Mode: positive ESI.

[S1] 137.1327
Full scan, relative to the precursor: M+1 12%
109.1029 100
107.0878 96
Ion formula probably C10H17+. Possibly formed in the source. Some main peaks are unassigned, so the spectrum may be mixed. Retention time: 1.4 min. Energy setting: 20.

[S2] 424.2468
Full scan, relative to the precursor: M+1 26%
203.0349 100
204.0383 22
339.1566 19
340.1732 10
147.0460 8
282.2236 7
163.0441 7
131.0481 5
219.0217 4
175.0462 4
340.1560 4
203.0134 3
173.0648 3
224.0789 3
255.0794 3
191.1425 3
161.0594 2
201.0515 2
Ion formula probably C26H34NO4+. Retention time: 2.2 min. Energy setting: 20.
Peak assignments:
  131.0481: C9H7O+
  203.0349: C11H7O4+
  339.1566: C21H23O4+ (C5H11N lost)

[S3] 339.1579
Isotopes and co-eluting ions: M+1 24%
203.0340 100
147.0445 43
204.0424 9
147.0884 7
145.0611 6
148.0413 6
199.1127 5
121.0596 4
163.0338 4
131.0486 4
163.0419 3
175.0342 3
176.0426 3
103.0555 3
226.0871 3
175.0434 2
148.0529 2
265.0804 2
Likely Bergamottin, CC(C)=CCCC(C)=CCOc1c2ccoc2cc2oc(=O)ccc12 or a close isomer (C21H22O4, [M+H]+). Retention time: 2.2 min. Energy setting: 20.
Peak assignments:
  147.0445: C9H7O2+
  199.1127: C14H15O+
  203.0340: C11H7O4+
Possible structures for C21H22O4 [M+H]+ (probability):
  26% Bergamottin, CC(C)=CCCC(C)=CCOc1c2ccoc2cc2oc(=O)ccc12
  12% C=CC(C)(CCC=C(C)C)Oc1c2ccoc2cc2oc(=O)ccc12
  11% CC(C)=CCCC(C)=CCOc1cc(=O)oc2cc3occc3cc12
  7% 8-geranyloxypsoralen, CC(C)=CCCC(C)=CCOc1c2occc2cc2ccc(=O)oc12
  4% 4-(2,7-dimethylocta-2,6-dienoxy)furo[3,2-g]chromen-7-one, CC(C)=CCCC=C(C)COc1c2ccoc2cc2oc(=O)ccc12
  40% other

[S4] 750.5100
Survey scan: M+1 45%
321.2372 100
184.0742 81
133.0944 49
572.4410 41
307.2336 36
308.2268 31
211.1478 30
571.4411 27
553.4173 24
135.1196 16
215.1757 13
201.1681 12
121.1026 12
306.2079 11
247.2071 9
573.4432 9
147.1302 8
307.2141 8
Ion formula probably C42H73NO8P+. Class: Glycerophospholipids. A better scan would help confirm this. Retention time: 3.4 min. Energy setting: 20.
Peak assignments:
  211.1478: C16H19+
  247.2071: C17H27O+
  306.2079: C18H28NO3+

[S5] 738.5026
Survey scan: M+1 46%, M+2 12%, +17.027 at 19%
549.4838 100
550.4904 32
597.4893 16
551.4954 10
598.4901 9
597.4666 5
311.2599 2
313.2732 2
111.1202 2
Composition C41H73NO8P+; not identified further. A better scan would help confirm this. Retention time: 3.9 min. Energy setting: 20.
Peak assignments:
  549.4838: C35H65O4+
  597.4893: C39H65O4+

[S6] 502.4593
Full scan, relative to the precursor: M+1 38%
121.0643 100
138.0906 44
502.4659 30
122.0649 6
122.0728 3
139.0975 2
Likely N-[2-(4-hydroxyphenyl)ethyl]pentacosanamide, CCCCCCCCCCCCCCCCCCCCCCCCC(=O)NCCc1ccc(O)cc1 or a close isomer (C33H59NO2, [M+H]+). Class: Phenols. Retention time: 4.3 min. Energy setting: 20.
Peak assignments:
  121.0643: C8H9O+
  138.0906: C8H12NO+
  502.4659: C33H60NO2+ precursor
Possible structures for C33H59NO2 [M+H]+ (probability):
  39% N-[2-(4-hydroxyphenyl)ethyl]pentacosanamide, CCCCCCCCCCCCCCCCCCCCCCCCC(=O)NCCc1ccc(O)cc1
  61% other

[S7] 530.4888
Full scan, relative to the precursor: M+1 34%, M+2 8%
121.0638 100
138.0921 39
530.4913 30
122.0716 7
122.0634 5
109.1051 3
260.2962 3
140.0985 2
Tentatively N-[2-(4-hydroxyphenyl)ethyl]heptacosanamide, CCCCCCCCCCCCCCCCCCCCCCCCCCC(=O)NCCc1ccc(O)cc1 or a related isomer (C35H63NO2, [M+H]+). Class: Phenols. Retention time: 4.7 min. Energy setting: 20.
Peak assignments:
  121.0638: C8H9O+
  138.0921: C8H12NO+
  530.4913: C35H64NO2+ precursor
Possible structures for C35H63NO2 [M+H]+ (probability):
  52% N-[2-(4-hydroxyphenyl)ethyl]heptacosanamide, CCCCCCCCCCCCCCCCCCCCCCCCCCC(=O)NCCc1ccc(O)cc1
  48% other

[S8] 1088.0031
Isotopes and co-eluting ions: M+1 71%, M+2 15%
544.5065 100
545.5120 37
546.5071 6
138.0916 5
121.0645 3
Ion formula probably C72H131N2O4+. Another ion of the same compound would help confirm this. Some main peaks are unassigned, so the spectrum may be mixed. Retention time: 5.0 min. Energy setting: 20.

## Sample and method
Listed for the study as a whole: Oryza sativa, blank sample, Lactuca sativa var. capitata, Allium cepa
Instrument: Waters Xevo G2 Q-Tof
Sample metadata: organism: Glehnia littoralis; tissue: leaf, stem
Dataset: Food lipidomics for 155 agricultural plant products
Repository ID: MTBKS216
